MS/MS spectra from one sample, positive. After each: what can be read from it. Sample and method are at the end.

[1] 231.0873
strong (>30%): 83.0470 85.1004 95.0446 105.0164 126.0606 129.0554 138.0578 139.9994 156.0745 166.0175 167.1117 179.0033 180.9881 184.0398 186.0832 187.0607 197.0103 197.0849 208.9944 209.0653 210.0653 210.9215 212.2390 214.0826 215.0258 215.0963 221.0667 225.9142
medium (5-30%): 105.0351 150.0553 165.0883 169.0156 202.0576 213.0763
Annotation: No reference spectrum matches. No confident formula. Losses from the precursor: H2O to 213.0763. Fragments with one fitting formula: 85.1004 C6H13+. Elutes at 37 s.

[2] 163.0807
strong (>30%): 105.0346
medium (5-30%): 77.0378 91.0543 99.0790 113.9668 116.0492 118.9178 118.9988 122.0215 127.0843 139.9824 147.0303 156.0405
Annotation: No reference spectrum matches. No confident formula. Elutes at 41 s.

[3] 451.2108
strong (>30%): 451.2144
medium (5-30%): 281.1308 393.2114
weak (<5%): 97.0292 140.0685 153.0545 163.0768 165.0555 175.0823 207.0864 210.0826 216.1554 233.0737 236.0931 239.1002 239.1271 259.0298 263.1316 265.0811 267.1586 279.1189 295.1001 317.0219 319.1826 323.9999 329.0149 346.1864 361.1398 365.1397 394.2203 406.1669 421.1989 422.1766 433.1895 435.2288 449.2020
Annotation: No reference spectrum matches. No confident formula. Losses from the precursor: CH2O to 421.1989. Fragments with one fitting formula: 153.0545 C8H9O3+. Elutes at 148 s.

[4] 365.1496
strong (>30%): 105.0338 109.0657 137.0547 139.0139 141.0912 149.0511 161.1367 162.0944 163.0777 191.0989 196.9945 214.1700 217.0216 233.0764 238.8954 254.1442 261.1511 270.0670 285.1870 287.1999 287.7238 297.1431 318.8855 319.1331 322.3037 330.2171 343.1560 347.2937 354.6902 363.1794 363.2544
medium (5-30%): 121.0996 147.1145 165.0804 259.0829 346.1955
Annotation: Tentative composition C21H21N2O4+. Elutes at 269 s.

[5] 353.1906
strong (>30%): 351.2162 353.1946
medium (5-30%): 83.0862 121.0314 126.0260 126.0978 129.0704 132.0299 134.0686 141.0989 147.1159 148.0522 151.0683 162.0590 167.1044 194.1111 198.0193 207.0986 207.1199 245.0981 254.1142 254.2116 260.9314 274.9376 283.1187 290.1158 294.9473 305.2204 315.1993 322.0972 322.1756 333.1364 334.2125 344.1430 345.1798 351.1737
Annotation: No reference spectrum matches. No confident formula. Fragments with one fitting formula: 147.1159 C11H15+, 129.0704 C10H9+, 83.0862 C6H11+. Elutes at 275 s.

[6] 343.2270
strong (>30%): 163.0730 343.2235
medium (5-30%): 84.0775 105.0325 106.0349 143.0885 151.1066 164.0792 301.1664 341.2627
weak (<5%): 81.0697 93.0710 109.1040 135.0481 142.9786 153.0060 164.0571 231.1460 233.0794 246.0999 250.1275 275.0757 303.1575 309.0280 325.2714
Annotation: Tentative composition C22H31O3+. Some main peaks are unassigned, so the spectrum may be mixed. Elutes at 346 s.

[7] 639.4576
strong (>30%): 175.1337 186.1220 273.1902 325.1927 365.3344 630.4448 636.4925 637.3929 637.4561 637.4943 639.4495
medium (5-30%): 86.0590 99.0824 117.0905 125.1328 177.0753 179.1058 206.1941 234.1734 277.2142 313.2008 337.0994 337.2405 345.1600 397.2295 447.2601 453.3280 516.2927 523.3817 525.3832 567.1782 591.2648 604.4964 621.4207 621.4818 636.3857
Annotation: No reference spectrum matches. No confident formula. Fragments with one fitting formula: 125.1328 C9H17+, 86.0590 C4H8NO+. Elutes at 462 s.

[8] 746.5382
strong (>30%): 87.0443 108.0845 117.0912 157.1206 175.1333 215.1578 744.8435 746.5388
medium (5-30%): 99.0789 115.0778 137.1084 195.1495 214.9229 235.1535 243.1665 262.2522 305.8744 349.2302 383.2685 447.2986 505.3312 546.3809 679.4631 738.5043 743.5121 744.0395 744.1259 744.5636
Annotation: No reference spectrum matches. No confident formula. Fragments with one fitting formula: 117.0912 C6H13O2+, 87.0443 C4H7O2+. Elutes at 545 s.

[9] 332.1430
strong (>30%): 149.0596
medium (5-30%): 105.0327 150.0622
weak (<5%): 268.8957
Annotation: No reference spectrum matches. Candidate ion formulas, none certain: C11H23N3NaO7+, score 0.17. Elutes at 700 s.

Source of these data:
Sample origin: Homo sapiens
Instrument: maXis
Preparation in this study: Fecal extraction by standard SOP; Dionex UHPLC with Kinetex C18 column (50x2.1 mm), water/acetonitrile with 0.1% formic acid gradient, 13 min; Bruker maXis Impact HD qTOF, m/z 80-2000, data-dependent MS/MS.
Material: feces
Project: Danone fermentation study
Tags: fecal, fermentation, fermented foods
MassIVE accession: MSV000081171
